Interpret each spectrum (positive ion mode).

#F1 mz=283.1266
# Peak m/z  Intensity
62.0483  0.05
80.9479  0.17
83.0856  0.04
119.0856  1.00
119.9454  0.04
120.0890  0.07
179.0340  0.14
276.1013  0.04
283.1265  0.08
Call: By mass alone: 119.0856 C9H11+. Formula candidates: C17H19N2S+ (42% of fragment height). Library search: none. Retention time: 4.0 min.

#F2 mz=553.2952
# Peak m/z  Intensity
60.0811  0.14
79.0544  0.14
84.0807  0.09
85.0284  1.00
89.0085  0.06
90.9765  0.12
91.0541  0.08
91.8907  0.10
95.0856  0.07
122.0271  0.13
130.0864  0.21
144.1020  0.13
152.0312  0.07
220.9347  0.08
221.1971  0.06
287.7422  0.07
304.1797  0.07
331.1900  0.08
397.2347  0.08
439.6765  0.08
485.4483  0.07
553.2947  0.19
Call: By mass alone: 144.1020 C7H14NO2+, 130.0864 C6H12NO2+, 95.0856 C7H11+, 91.0541 C7H7+, 85.0284 C4H5O2+, 84.0807 C5H10N+, 79.0544 C6H7+, 60.0811 C3H10N+. No confident formula. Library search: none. Retention time: 4.0 min.

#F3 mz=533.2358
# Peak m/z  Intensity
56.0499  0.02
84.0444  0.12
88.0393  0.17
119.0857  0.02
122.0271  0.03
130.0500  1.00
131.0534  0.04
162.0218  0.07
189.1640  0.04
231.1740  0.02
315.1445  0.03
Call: By mass alone: 130.0500 C5H8NO3+, 88.0393 C3H6NO2+, 84.0444 C4H6NO+. No confident formula. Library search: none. Retention time: 4.0 min.

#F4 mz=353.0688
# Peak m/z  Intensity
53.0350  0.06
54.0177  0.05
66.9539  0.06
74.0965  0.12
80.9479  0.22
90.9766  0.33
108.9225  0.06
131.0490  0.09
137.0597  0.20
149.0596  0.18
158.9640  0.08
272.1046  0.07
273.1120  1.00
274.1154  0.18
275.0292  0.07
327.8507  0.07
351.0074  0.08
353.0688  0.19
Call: Losses from the precursor: SO3 to 273.1120. By mass alone: 74.0965 C4H12N+. No confident formula. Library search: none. Retention time: 4.2 min.

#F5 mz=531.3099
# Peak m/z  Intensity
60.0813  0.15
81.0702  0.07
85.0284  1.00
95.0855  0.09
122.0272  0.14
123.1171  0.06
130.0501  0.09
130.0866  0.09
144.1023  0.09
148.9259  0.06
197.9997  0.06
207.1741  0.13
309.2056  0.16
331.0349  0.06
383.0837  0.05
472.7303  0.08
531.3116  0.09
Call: Formula candidates: C26H47N2O7S+ (77% of fragment height). If C26H47N2O7S+: main product ions: 309.2056 C18H29O4+, 207.1741 C14H23O+, 144.1023 C7H14NO2+, 130.0866 C6H12NO2+, 130.0501 C5H8NO3+, 123.1171 C9H15+, 122.0272 C3H8NO2S+, 95.0855 C7H11+, 85.0284 C4H5O2+, 81.0702 C6H9+, 60.0813 C3H10N+. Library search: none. Retention time: 4.2 min.

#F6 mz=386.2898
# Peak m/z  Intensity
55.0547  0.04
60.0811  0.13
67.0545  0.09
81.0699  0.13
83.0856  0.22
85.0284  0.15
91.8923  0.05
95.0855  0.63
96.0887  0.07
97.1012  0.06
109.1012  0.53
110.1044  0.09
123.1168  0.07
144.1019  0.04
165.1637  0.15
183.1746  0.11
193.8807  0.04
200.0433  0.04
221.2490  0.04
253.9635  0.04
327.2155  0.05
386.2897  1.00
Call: C21H40NO5+; most likely C21H39NO5 as [M+H]+. No structure assigned. Estimated probability 0.82. Retention time: 4.3 min.
Fragment ions: 386.2897 precursor; 327.2155 C18H31O5+ loss of C3H9N; 183.1746 C12H23O+; 165.1637 C12H21+; 144.1019 C7H14NO2+; 123.1168 C9H15+; 109.1012 C8H13+; 97.1012 C7H13+; 95.0855 C7H11+; 85.0284 C4H5O2+; 83.0856 C6H11+; 81.0699 C6H9+; 67.0545 C5H7+; 60.0811 C3H10N+; 55.0547 C4H7+

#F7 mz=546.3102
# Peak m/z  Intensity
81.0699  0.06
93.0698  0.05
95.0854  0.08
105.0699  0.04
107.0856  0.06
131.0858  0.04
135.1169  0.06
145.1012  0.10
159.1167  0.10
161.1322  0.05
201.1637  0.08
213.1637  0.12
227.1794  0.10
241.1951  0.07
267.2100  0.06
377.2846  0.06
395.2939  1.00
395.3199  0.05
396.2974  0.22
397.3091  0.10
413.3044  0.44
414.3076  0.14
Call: C27H48NO8S+; most likely C27H44O8S as [M+NH4]+. No structure assigned. Retention time: 4.4 min.

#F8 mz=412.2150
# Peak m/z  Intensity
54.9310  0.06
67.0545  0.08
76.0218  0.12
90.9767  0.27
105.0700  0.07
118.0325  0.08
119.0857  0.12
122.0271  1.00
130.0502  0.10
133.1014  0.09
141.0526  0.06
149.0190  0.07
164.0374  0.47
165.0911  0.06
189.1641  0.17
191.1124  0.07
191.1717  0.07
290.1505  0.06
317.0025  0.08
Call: C21H34NO5S+; most likely C21H33NO5S as [M+H]+. No structure assigned. Estimated probability 0.88. Retention time: 4.9 min.
Fragment ions: 189.1641 C14H21+; 165.0911 C10H13O2+; 164.0374 C5H10NO3S+; 133.1014 C10H13+; 130.0502 C5H8NO3+; 122.0271 C3H8NO2S+; 119.0857 C9H11+; 118.0325 C4H8NOS+; 105.0700 C8H9+; 76.0218 C2H6NS+; 67.0545 C5H7+
Structure candidates for C21H33NO5S [M+H]+, most likely first: CCCCCCCC=CC=CC=CC(CC(=O)O)SCC(NC(C)=O)C(=O)O (in silico), p=0.14; CCCCCC=CC=CC=CC(CCCC(=O)O)SCC(NC(C)=O)C(=O)O (in silico), p=0.03; something else, p=0.83

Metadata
Organism or sample type: Mus sp.
MS platform: Q Exactive
Preparation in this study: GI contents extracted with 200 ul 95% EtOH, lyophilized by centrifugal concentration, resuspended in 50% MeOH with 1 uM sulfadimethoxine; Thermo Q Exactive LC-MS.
Material: large intestine lumen contents
Title: Mice GI lumen contents
Keywords: Metabolomics, Mice, Mice GI contents
MassIVE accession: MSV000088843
